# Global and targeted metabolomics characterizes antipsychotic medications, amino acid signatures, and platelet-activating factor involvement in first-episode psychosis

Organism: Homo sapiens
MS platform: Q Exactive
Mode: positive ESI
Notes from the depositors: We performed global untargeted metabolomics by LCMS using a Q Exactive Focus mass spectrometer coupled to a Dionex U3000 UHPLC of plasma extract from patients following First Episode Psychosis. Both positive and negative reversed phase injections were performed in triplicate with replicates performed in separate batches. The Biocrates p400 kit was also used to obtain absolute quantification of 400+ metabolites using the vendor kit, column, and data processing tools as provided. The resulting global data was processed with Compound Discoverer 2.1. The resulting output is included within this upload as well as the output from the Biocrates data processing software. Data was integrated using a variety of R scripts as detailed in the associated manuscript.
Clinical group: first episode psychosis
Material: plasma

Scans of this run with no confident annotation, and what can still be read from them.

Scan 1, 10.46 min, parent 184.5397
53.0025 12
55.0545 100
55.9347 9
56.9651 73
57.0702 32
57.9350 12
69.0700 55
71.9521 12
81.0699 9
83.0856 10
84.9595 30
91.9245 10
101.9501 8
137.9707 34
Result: Reads as inorganic or metal-containing ion. A better scan would help confirm this.

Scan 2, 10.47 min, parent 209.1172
50.0155 14 C4H2+•
51.0234 20 C4H3+
53.0025 15 C3HO+
53.0390 7 C4H5+
55.0546 7 C4H7+
56.9651 78
57.0702 51 C4H9+
65.0387 17 C5H5+
95.0491 18 C6H7O+
135.0440 22 C8H7O2+ (C4H10O lost)
139.0387 15 C7H7O3+ (C5H10 lost)
141.0005 12
153.0540 25 C8H9O3+ (C4H8 lost)
209.1172 100 C12H17O3+ precursor
Result: Best ion formula, uncertain: C12H17O3+.

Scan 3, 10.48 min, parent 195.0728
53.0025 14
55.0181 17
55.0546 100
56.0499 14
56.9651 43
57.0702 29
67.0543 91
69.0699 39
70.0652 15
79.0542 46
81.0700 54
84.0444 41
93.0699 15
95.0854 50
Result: Small ions: 84.0444 C4H6NO+, 70.0652 C4H8N+, 69.0699 C5H9+, 67.0543 C5H7+, 57.0702 C4H9+, 56.0499 C3H6N+, 55.0546 C4H7+, 55.0181 C3H3O+. Possible markers: 84.0444 (glutamate or glutamine fragment).

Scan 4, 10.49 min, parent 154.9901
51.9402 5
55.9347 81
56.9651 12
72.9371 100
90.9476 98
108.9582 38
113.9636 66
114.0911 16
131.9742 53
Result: Reads as inorganic or metal-containing ion.

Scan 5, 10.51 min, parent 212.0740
50.0155 48 C4H2+•
51.0233 74 C4H3+
53.0390 62 C4H5+
56.9650 13
57.0702 9 C4H9+
70.0651 31 C4H8N+
71.0734 6
77.0387 7 C6H5+
91.9241 7
95.0491 100 C6H7O+
96.0529 7
105.0449 7
141.0003 54 C6H5O2S+ (C4H9N lost)
212.0742 33 C10H14NO2S+ precursor
Result: Best ion formula, uncertain: C10H14NO2S+.
Candidates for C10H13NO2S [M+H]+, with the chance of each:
  1-(benzenesulfonyl)pyrrolidine, O=S(=O)(c1ccccc1)N1CCCC1, p=0.44
  not listed, p=0.56

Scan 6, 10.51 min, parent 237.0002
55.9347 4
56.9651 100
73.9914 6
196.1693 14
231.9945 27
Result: Probably not a sample metabolite as such: calcium adduct ion, CaC8H9N2O2S+.

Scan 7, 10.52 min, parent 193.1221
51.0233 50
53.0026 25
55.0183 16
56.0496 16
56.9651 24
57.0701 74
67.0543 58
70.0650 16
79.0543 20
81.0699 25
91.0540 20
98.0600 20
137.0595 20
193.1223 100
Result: Mass differences fit C4H8 to 137.0595. Small ions: 91.0540 C7H7+, 81.0699 C6H9+, 79.0543 C6H7+, 70.0650 C4H8N+, 67.0543 C5H7+, 57.0701 C4H9+, 56.0496 C3H6N+, 55.0183 C3H3O+, 51.0233 C4H3+. Possible markers: 91.0540 (benzyl or tropylium), 70.0650 (proline immonium).

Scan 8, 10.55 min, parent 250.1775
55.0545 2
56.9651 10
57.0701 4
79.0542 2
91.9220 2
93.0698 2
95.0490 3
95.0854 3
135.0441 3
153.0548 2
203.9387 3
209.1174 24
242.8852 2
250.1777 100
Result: The ion is C13H25NNaO2+. This ion alone may not settle the call.
